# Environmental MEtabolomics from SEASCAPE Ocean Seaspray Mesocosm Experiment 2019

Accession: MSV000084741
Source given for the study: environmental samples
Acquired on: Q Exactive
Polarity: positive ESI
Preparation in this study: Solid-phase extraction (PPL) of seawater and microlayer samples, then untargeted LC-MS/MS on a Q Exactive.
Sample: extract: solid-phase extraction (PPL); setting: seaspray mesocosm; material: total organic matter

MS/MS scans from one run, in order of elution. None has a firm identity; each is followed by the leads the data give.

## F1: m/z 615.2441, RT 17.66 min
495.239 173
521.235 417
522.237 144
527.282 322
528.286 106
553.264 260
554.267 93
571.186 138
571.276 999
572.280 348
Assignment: Composition C33H35N4O8+; not identified further. This scan alone may not settle the call. Much of the strong signal is not assigned to this ion.

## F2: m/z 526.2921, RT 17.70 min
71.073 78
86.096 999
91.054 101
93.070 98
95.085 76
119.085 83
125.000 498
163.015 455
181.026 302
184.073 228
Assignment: Tentative composition C27H45NO7P+. Class: Glycerophospholipids.
Peaks:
m/z 86.096 C5H12N+
m/z 91.054 C7H7+
m/z 93.070 C7H9+
m/z 95.085 C7H11+
m/z 119.085 C9H11+
m/z 125.000 C2H6O4P+
m/z 163.015 C5H8O4P+
m/z 181.026 C5H10O5P+
m/z 184.073 C5H15NO4P+

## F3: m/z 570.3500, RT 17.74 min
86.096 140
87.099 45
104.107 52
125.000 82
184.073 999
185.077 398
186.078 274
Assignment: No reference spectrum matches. Formula: undetermined. Small ions: 104.107 C5H14NO+, 86.096 C5H12N+.

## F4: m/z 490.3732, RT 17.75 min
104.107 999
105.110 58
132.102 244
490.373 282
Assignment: Likely LDGCC 16:0, CCCCCCCCCCCCCCCC(=O)OCC(O)COC(OCC[N+](C)(C)C)C(=O)[O-] or a close isomer (C26H51NO7, [M+H]+).
Peaks:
m/z 104.107 C5H14NO+
m/z 132.102 C6H14NO2+
m/z 490.373 precursor
Structure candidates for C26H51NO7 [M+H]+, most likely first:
LDGCC 16:0, CCCCCCCCCCCCCCCC(=O)OCC(O)COC(OCC[N+](C)(C)C)C(=O)[O-] 0.84
not listed 0.16

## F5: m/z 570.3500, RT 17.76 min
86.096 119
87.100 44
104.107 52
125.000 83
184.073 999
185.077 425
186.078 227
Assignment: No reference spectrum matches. Formula: undetermined. Small ions: 104.107 C5H14NO+, 86.096 C5H12N+.

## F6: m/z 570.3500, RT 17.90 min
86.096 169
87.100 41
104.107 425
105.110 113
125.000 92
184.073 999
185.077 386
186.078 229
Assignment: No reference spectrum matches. Formula: undetermined. Small ions: 104.107 C5H14NO+, 86.096 C5H12N+.

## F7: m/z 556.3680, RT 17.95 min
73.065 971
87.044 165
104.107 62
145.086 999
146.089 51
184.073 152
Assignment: Ion C26H54NO11+, likely [M+NH4]+ of C26H50O11; structure open.
Peaks:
m/z 73.065 C4H9O+
m/z 87.044 C4H7O2+
m/z 145.086 C7H13O3+
m/z 184.073 C9H12O4+•

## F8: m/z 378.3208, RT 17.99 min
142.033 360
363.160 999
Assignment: Tentative composition C20H44NO5+. This scan alone may not settle the call.

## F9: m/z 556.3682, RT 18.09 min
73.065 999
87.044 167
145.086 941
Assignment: Ion C26H54NO11+, likely [M+NH4]+ of C26H50O11; structure open.
Peaks:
m/z 73.065 C4H9O+
m/z 87.044 C4H7O2+
m/z 145.086 C7H13O3+

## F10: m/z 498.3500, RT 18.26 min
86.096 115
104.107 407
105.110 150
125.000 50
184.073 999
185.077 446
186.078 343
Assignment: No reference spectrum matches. Formula: undetermined. Small ions: 104.107 C5H14NO+, 86.096 C5H12N+.

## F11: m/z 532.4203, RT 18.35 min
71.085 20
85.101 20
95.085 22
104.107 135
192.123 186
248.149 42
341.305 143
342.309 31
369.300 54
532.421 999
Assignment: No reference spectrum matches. Formula candidates: C29H58NO7+ (85% of fragment height). If C29H58NO7+: main product ions: 369.300 C22H41O4+, 341.305 C21H41O3+, 248.149 C11H22NO5+, 192.123 C8H18NO4+, 95.085 C7H11+, 85.101 C6H13+, 71.085 C5H11+.

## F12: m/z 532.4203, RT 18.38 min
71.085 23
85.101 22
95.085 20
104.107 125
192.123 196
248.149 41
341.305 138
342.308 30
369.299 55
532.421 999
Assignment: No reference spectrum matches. Formula candidates: C29H58NO7+ (88% of fragment height). If C29H58NO7+: fragment formulas: 369.299 C22H41O4+, 341.305 C21H41O3+, 248.149 C11H22NO5+, 192.123 C8H18NO4+, 95.085 C7H11+, 85.101 C6H13+, 71.085 C5H11+.

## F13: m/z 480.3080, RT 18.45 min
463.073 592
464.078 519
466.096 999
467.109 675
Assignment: Tentative composition C23H47NO7P+.

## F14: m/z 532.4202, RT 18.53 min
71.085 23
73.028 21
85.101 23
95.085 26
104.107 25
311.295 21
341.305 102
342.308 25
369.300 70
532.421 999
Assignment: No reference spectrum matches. Formula candidates: C29H58NO7+ (90% of fragment height). If C29H58NO7+: fragment formulas: 369.300 C22H41O4+, 341.305 C21H41O3+, 311.295 C20H39O2+, 95.085 C7H11+, 85.101 C6H13+, 73.028 C3H5O2+, 71.085 C5H11+.

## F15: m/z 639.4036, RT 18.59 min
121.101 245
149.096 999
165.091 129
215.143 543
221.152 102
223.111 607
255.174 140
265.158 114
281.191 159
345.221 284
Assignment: Tentative composition C42H55O5+.
Peaks:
m/z 121.101 C9H13+
m/z 149.096 C10H13O+
m/z 165.091 C10H13O2+
m/z 215.143 C15H19O+
m/z 223.111 C16H15O+
m/z 255.174 C18H23O+
m/z 265.158 C19H21O+
m/z 281.191 C20H25O+
m/z 345.221 C25H29O+

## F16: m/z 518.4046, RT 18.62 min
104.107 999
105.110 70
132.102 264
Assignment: [M+H]+ of C28H55NO7; a weak lead is LDGCC 18:0, CCCCCCCCCCCCCCCCCC(=O)OCC(O)COC(OCC[N+](C)(C)C)C(=O)[O-] or something close to it.
Peaks:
m/z 104.107 C5H14NO+
m/z 132.102 C6H14NO2+
Structure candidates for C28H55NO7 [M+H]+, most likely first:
LDGCC 18:0, CCCCCCCCCCCCCCCCCC(=O)OCC(O)COC(OCC[N+](C)(C)C)C(=O)[O-] 0.63
not listed 0.37

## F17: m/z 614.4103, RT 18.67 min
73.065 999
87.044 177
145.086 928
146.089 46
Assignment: Ion C29H60NO12+, likely [M+NH4]+ of C29H56O12; structure open.
Peaks:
m/z 73.065 C4H9O+
m/z 87.044 C4H7O2+
m/z 145.086 C7H13O3+

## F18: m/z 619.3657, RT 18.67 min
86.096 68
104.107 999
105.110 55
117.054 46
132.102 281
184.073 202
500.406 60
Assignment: Tentative composition C29H56NaO12+. This ion alone may not settle the call.

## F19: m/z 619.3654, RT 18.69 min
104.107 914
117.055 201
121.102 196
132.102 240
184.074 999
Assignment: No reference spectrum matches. Formula: undetermined. Small ions: 132.102 C6H14NO2+, 117.055 C5H9O3+, 104.107 C5H14NO+.

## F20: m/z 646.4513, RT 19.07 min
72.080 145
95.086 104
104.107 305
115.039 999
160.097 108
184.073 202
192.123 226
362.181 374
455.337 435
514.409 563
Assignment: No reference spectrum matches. Formula candidates: C34H64NO10+ (100% of fragment height). If C34H64NO10+: fragment formulas: 514.409 C29H56NO6+, 455.337 C26H47O6+, 362.181 C16H28NO8+, 192.123 C8H18NO4+, 160.097 C7H14NO3+, 115.039 C5H7O3+, 95.086 C7H11+. Losses from the precursor: C5H8O4 to 514.409.

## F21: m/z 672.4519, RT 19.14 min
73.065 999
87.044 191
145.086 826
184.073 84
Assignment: Ion C32H66NO13+, likely [M+NH4]+ of C32H62O13; structure open.
Peaks:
m/z 73.065 C4H9O+
m/z 87.044 C4H7O2+
m/z 145.086 C7H13O3+

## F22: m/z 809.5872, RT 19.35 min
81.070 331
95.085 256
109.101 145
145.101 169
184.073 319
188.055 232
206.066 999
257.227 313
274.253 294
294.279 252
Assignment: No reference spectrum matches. Formula: undetermined. Small ions: 145.101 C11H13+, 109.101 C8H13+, 95.085 C7H11+, 81.070 C6H9+.

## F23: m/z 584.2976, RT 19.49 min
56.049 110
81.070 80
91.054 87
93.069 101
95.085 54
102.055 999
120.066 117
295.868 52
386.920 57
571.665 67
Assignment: Tentative composition C29H47NO9P+. This scan alone may not settle the call.
Peaks:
m/z 56.049 C3H6N+
m/z 81.070 C6H9+
m/z 91.054 C7H7+
m/z 93.069 C7H9+
m/z 95.085 C7H11+
m/z 102.055 C4H8NO2+
m/z 120.066 C4H10NO3+

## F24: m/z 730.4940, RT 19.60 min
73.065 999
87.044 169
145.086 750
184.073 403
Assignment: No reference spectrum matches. Formula: undetermined. Small ions: 145.086 C7H13O3+, 87.044 C4H7O2+, 73.065 C4H9O+.

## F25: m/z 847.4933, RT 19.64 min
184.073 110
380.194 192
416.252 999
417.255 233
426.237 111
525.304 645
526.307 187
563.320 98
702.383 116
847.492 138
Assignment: Ion C44H68N6NaO9+, likely [M+Na]+ of C44H68N6O9; structure open.
Peaks:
m/z 184.073 C10H11NNaO+
m/z 702.383 C37H53N5NaO7+
m/z 847.492 precursor

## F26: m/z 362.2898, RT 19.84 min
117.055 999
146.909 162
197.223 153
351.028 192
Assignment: Tentative composition C19H40NO5+.
Peaks:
m/z 117.055 C5H9O3+

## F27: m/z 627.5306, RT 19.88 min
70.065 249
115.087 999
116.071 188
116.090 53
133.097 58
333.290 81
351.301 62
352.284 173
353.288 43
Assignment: Ion C36H71N2O6+, likely [M+H]+ of C36H70N2O6; structure open.
Peaks:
m/z 70.065 C4H8N+
m/z 115.087 C5H11N2O+
m/z 116.071 C5H10NO2+
m/z 133.097 C5H13N2O2+
m/z 333.290 C21H37N2O+
m/z 351.301 C21H39N2O2+
m/z 352.284 C21H38NO3+

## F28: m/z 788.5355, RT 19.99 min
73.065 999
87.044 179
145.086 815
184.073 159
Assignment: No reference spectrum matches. Formula: undetermined. Small ions: 145.086 C7H13O3+, 87.044 C4H7O2+, 73.065 C4H9O+.

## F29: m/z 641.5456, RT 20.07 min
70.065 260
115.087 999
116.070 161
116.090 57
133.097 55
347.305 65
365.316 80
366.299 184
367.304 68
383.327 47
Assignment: Ion C37H73N2O6+, likely [M+H]+ of C37H72N2O6; structure open.
Peaks:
m/z 70.065 C4H8N+
m/z 115.087 C5H11N2O+
m/z 116.070 C5H10NO2+
m/z 133.097 C5H13N2O2+
m/z 347.305 C22H39N2O+
m/z 365.316 C22H41N2O2+
m/z 366.299 C22H40NO3+
m/z 383.327 C22H43N2O3+
Structure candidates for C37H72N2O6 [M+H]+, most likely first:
CC(C)CCCCCCCCCCCC(CC(=O)NC(CCCN)C(=O)O)OC(=O)CC(O)CCCCCCCCCC(C)C (in silico) 0.12
CC(C)CCCCCCCCCCCC(O)CC(=O)NC(CCCN)C(=O)OC(CCCCCCCCCC(C)C)CC(=O)O (in silico) 0.04
not listed 0.84

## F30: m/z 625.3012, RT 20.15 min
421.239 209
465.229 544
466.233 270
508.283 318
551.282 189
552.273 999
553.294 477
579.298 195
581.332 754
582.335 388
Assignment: Ion C36H41N4O6+, likely [M+H]+ of C36H40N4O6; structure open.
Peaks:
m/z 421.239 C28H29N4+
m/z 465.229 C29H29N4O2+
m/z 508.283 C34H38NO3+
m/z 552.273 C35H38NO5+ (loss of CH3N3O)
m/z 579.298 C35H39N4O4+ (loss of CH2O2)
Structure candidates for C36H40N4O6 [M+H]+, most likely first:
C=CC1=C(C)C2=NC1=CC1=NC(=CC3=C(C)C(=C(O)O)C(=N3)C(CC(=O)OCC)=C3NC(=C2)C(C)C3CCC(=O)O)C(CC)=C1C 0.08
CCC1=C(C)C2=CC3=C(C=CO)C(C)(O)C(=CC4=NC(=CC5=NC(=CC1=N2)C(C)=C5CCC(=O)OC)C(CCC(=O)OC)=C4C)N3 0.06
not listed 0.86

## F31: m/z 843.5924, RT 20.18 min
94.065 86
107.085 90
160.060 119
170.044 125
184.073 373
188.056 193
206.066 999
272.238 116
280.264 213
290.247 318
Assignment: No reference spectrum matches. Formula: undetermined. Small ions: 107.085 C8H11+, 94.065 C6H8N+.

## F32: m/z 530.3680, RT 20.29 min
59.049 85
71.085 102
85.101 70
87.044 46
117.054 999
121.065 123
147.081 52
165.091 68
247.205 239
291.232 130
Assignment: [M+NH4]+ of C28H48O8; a weak lead is CCCCCCCCCc1ccc(OCCOCCOCCOCCOCCOCC(=O)OC)cc1 or something close to it.
Peaks:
m/z 59.049 C3H7O+
m/z 71.085 C5H11+
m/z 85.101 C6H13+
m/z 87.044 C4H7O2+
m/z 117.054 C5H9O3+
m/z 121.065 C8H9O+
m/z 147.081 C10H11O+
m/z 165.091 C10H13O2+
m/z 247.205 C17H27O+
m/z 291.232 C19H31O2+
Structure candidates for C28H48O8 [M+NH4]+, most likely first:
CCCCCCCCCc1ccc(OCCOCCOCCOCCOCCOCC(=O)OC)cc1 0.27
CCCCCCC(C)(C)c1ccc(OCCOCCOCCOCCOCCOCC(=O)OC)cc1 (in silico) 0.09
not listed 0.64

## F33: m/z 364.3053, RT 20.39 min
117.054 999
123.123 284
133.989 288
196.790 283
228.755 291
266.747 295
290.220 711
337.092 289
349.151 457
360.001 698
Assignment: Tentative composition C19H42NO5+. This scan alone may not settle the call.

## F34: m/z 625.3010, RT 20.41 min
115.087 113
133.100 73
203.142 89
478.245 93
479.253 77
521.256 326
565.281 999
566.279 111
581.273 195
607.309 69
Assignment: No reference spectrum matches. Formula: undetermined. Losses from the precursor: C2H4O2 to 565.281. Small ions: 115.087 C5H11N2O+.
